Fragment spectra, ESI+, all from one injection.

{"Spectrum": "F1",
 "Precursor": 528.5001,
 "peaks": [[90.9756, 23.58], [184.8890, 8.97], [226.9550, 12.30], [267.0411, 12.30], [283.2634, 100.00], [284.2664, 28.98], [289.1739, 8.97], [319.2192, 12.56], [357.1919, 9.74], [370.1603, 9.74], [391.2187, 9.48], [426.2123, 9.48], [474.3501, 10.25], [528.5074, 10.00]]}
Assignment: Best ion formula, uncertain: C32H66NO4+. This scan alone may not settle the call. Eluted at 409 s.
Possible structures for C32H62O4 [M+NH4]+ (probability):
- ethyl 12-dodecanoyloxyoctadecanoate, CCCCCCCCCCCC(=O)OC(CCCCCC)CCCCCCCCCCC(=O)OCC, p=12%
- 4-tetradecanoyloxybutyl tetradecanoate, CCCCCCCCCCCCCC(=O)OCCCCOC(=O)CCCCCCCCCCCCC, p=10%
- diundecan-6-yl decanedioate, CCCCCC(CCCCC)OC(=O)CCCCCCCCC(=O)OC(CCCCC)CCCCC, p=6%
- 3-tetradecanoyloxybutyl tetradecanoate, CCCCCCCCCCCCCC(=O)OCCC(C)OC(=O)CCCCCCCCCCCCC, p=4%
- 1-tridecanoyloxyhexyl tridecanoate, CCCCCCCCCCCCC(=O)OC(CCCCC)OC(=O)CCCCCCCCCCCC, p=3%
- something else, p=65%
Peak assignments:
- 283.2634 C18H35O2+

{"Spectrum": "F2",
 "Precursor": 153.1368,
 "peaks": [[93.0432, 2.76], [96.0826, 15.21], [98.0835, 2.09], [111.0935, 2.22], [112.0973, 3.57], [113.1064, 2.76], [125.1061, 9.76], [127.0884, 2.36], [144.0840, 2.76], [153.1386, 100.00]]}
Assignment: Precursor loses C2H4 to 125.1061. By mass alone: 113.1064 C6H13N2+. Eluted at 413 s.

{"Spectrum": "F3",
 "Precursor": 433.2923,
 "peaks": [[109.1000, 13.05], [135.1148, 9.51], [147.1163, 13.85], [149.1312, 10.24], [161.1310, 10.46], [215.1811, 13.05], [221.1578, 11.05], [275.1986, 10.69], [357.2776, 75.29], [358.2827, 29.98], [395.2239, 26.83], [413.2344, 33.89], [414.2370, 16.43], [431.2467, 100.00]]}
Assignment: Composition C24H42NaO5+; not identified further. Another ion of the same compound would help confirm this. Eluted at 358 s.

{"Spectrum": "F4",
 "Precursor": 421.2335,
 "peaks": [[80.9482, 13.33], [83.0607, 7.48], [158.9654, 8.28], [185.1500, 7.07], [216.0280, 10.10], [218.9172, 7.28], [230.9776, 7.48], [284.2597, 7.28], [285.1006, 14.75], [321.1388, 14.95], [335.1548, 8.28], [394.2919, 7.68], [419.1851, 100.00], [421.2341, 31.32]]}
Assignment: Composition C18H39NaO7P+; not identified further. This scan alone may not settle the call. Some main peaks are unassigned, so the spectrum may be mixed. Eluted at 387 s.

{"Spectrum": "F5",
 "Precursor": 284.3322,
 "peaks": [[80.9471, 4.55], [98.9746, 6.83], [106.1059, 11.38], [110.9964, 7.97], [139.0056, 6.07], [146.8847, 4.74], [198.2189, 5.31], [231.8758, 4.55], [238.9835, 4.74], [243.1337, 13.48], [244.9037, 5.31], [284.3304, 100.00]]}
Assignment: Best ion formula, uncertain: C19H42N+. This scan alone may not settle the call. Eluted at 370 s.

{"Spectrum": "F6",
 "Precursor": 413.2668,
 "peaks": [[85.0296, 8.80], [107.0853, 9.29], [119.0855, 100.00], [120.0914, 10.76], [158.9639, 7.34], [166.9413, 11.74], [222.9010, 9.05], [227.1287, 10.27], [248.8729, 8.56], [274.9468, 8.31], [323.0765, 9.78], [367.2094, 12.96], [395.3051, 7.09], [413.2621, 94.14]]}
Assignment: By mass alone: 119.0855 C9H11+, 107.0853 C8H11+. Eluted at 330 s.

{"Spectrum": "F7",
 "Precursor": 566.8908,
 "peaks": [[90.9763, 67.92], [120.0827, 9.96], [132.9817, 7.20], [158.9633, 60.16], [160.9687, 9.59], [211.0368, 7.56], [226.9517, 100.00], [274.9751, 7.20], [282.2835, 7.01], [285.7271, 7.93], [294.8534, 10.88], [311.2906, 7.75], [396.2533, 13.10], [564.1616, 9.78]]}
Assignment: Likely inorganic or metal-containing ion. Eluted at 414 s.

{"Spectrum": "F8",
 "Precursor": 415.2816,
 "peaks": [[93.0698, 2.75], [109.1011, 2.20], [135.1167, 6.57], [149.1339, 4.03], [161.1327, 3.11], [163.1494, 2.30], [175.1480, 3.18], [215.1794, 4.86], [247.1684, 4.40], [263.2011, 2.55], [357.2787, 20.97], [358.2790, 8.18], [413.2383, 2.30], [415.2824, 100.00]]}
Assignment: Likely Deoxycholic acid, CC(CCC(=O)O)C1CCC2C3CCC4CC(O)CCC4(C)C3CC(O)C12C or a close isomer (C24H40O4, [M+Na]+). Class: Steroids and steroid derivatives. Eluted at 357 s.
Possible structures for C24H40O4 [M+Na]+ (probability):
- Deoxycholic acid, CC(CCC(=O)O)C1CCC2C3CCC4CC(O)CCC4(C)C3CC(O)C12C, p=33%
- CC(CCC(=O)O)C1CCC2C3CCC4CC(O)CCC4(C)C3C(O)CC12C, p=8%
- CC(CCC(=O)O)C1CC(O)C2C3CCC4CC(O)CCC4(C)C3CCC12C, p=4%
- Avideoxycholic acid, CC(CCC(=O)O)C1C(O)CC2C3CCC4CC(O)CCC4(C)C3CCC21C, p=4%
- 1beta,3alpha-Dihydroxy-5beta-cholan-24-oic Acid, CC(CCC(=O)O)C1CCC2C3CCC4CC(O)CC(O)C4(C)C3CCC12C, p=3%
- something else, p=48%
Peak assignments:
- 93.0698 C7H9+
- 109.1011 C8H13+
- 135.1167 C10H15+
- 161.1327 C12H17+
- 175.1480 C13H19+
- 215.1794 C16H23+
- 247.1684 C16H23O2+
- 263.2011 C17H27O2+
- 357.2787 C24H37O2+
- 415.2824 precursor

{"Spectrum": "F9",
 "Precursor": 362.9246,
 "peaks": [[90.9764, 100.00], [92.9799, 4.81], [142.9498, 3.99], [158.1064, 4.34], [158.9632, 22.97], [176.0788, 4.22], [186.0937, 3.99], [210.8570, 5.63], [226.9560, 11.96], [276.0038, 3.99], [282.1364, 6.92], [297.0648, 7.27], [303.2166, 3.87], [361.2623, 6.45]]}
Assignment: Likely inorganic or metal-containing ion. Eluted at 411 s.

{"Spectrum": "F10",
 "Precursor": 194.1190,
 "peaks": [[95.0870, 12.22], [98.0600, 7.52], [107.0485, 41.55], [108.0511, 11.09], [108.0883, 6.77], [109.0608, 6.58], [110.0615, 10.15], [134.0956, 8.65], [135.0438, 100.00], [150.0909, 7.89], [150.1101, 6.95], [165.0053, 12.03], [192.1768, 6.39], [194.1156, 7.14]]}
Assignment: Best ion formula, uncertain: C11H16NO2+. Eluted at 299 s.
Peak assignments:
- 98.0600 C5H8NO+
- 107.0485 C7H7O+
- 134.0956 C9H12N+
- 135.0438 C8H7O2+
- 150.0909 C9H12NO+
- 194.1156 precursor

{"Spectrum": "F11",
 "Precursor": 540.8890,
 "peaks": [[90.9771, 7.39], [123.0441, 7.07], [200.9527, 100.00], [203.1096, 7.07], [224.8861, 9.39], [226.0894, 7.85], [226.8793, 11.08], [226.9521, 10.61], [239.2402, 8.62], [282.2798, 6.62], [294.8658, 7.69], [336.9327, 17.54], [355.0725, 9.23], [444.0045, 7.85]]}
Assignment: Likely inorganic or metal-containing ion. This scan alone may not settle the call. Eluted at 407 s.

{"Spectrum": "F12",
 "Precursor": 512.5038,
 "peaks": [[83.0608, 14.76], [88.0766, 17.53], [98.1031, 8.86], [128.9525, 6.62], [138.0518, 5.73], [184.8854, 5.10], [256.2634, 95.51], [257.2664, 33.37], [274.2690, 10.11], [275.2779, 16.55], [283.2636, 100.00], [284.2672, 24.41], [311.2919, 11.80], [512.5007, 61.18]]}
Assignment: Composition C32H66NO3+; not identified further. This scan alone may not settle the call. Eluted at 405 s.
Peak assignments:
- 88.0766 C4H10NO+
- 256.2634 C16H34NO+
- 283.2636 C18H35O2+
- 512.5007 precursor

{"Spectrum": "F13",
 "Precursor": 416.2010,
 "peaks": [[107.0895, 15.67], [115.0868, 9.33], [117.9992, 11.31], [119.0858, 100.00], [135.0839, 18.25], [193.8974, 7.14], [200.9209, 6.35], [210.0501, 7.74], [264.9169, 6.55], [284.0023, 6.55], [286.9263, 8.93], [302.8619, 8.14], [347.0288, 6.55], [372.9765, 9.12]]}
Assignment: By mass alone: 119.0858 C9H11+, 115.0868 C5H11N2O+. Eluted at 334 s.

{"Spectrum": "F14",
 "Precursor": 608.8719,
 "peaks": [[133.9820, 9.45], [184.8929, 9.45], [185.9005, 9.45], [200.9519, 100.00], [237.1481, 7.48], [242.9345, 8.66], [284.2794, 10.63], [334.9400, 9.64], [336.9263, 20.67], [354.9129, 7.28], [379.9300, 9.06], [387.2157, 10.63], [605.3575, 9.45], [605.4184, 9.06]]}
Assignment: Likely inorganic or metal-containing ion. Eluted at 408 s.

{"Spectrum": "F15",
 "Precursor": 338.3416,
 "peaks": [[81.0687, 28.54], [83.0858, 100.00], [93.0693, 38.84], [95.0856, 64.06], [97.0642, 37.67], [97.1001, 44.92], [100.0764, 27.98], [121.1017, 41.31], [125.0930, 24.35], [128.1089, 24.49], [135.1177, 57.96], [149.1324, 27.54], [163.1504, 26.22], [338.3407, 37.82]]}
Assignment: C22H44NO+; most likely C22H43NO as [M+H]+. No structure assigned. Class: Fatty Acyls. Eluted at 380 s.
Peak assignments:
- 83.0858 C6H11+
- 93.0693 C7H9+
- 95.0856 C7H11+
- 97.0642 C6H9O+
- 100.0764 C5H10NO+
- 121.1017 C9H13+
- 135.1177 C10H15+
- 149.1324 C11H17+
- 338.3407 precursor

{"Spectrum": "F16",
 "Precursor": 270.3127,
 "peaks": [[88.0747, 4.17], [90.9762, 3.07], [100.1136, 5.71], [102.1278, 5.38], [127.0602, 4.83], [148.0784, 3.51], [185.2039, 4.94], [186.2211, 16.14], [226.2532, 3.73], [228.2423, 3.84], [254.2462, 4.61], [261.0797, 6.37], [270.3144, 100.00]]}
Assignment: No annotation. Eluted at 413 s.

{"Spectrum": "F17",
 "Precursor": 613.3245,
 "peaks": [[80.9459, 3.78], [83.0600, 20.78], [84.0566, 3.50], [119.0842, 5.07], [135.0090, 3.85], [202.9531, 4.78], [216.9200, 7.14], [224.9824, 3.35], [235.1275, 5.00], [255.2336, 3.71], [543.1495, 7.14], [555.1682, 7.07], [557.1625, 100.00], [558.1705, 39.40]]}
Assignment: Best ion formula, uncertain: C34H37N12+. This scan alone may not settle the call. Some main peaks are unassigned, so the spectrum may be mixed. Eluted at 416 s.

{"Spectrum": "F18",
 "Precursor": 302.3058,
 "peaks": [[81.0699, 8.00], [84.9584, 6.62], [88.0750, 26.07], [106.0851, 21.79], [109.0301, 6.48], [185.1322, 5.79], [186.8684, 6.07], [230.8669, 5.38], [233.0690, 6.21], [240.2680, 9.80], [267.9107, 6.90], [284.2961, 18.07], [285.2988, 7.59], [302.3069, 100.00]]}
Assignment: Composition C18H40NO2+; not identified further. Eluted at 305 s.

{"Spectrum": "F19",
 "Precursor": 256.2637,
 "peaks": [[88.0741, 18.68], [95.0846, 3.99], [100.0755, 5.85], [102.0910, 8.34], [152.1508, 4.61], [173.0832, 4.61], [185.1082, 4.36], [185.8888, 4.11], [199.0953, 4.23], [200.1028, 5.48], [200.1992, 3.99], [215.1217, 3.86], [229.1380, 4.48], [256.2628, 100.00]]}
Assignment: C16H34NO+; most likely C16H33NO as [M+H]+. No structure assigned. Eluted at 415 s.

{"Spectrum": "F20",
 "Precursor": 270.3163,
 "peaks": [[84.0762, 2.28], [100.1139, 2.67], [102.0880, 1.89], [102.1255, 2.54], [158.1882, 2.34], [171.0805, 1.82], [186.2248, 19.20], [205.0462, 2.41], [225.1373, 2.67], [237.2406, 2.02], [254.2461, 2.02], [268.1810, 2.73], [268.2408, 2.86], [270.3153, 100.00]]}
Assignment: Best ion formula, uncertain: C18H40N+. Eluted at 420 s.

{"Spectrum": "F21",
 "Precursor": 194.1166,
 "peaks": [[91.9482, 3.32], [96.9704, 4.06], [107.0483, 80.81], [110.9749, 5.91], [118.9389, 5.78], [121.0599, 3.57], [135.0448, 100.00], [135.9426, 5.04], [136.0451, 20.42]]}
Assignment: Composition C11H16NO2+; not identified further. This scan alone may not settle the call. Eluted at 300 s.
Peak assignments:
- 107.0483 C7H7O+
- 135.0448 C8H7O2+

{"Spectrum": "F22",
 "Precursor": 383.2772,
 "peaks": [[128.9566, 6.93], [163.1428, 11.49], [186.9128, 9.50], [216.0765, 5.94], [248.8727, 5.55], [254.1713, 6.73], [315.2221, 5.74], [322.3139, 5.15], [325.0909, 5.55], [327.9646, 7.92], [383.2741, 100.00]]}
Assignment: Best ion formula, uncertain: C20H40NaO5+. Another ion of the same compound would help confirm this. Eluted at 374 s.

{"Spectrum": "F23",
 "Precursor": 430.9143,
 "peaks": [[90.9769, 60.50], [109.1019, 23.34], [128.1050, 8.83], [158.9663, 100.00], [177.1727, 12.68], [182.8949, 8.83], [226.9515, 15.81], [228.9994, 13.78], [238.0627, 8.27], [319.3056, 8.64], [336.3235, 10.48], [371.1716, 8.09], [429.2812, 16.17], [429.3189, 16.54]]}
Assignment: Likely inorganic or metal-containing ion. This scan alone may not settle the call. Eluted at 408 s.

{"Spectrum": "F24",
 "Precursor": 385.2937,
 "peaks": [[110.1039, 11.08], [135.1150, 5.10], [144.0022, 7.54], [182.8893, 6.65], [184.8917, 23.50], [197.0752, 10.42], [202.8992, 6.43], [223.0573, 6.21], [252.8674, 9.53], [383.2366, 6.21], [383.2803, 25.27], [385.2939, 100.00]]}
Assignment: Likely siloxane background ion. This scan alone may not settle the call. Eluted at 404 s.

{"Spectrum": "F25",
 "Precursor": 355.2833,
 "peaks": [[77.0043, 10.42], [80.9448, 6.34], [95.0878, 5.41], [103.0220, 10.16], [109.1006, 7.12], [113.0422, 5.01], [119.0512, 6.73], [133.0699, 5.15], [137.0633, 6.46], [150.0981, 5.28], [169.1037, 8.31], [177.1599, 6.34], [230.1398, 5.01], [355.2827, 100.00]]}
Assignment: Best ion formula, uncertain: C21H39O4+. This scan alone may not settle the call. Eluted at 403 s.

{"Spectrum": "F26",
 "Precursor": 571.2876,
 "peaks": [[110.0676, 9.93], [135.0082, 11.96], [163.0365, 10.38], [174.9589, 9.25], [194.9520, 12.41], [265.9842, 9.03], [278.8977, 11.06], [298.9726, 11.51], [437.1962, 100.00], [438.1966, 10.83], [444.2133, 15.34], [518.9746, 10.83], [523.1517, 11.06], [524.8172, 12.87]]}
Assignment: Best ion formula, uncertain: C32H43O9+. This scan alone may not settle the call. Eluted at 334 s.
Peak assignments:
- 437.1962 C26H29O6+
- 444.2133 C25H32O7+•

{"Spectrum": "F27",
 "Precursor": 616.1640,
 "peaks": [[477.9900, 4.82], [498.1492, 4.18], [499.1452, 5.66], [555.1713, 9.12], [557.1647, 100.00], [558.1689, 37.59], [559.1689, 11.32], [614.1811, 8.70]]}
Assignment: Tentative formulas, best first: C33H30NO9S+, score 0.30; C27H31NNaO14+, score 0.12. Eluted at 390 s.

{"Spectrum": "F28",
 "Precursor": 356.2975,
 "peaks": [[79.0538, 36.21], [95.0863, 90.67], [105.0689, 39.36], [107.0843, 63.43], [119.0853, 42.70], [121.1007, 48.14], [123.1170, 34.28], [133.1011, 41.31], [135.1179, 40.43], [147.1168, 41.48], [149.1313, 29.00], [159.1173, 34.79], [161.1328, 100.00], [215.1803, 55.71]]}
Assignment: By mass alone: 147.1168 C11H15+, 133.1011 C10H13+, 123.1170 C9H15+, 121.1007 C9H13+, 119.0853 C9H11+, 95.0863 C7H11+, 79.0538 C6H7+. Eluted at 365 s.

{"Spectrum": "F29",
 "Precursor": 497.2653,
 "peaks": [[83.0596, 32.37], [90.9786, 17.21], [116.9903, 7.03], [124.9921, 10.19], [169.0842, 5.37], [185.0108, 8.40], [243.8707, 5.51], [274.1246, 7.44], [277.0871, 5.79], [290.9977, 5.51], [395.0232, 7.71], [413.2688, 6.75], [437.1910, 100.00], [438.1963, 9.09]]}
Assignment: Best ion formula, uncertain: C28H37N2O6+. Some main peaks are unassigned, so the spectrum may be mixed. Eluted at 332 s.

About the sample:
Source given for the study: multiple bacteria species
MS platform: maXis
Preparation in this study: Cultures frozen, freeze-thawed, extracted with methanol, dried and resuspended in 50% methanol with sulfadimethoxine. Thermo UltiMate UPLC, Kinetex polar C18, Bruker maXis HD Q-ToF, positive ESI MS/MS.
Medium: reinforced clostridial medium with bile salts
Strain: Stomatobaculum longum ACC2
Extract: methanol
Time: 72 h anaerobic incubation
Method: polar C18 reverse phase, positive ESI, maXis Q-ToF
Material: bacterial culture
Project: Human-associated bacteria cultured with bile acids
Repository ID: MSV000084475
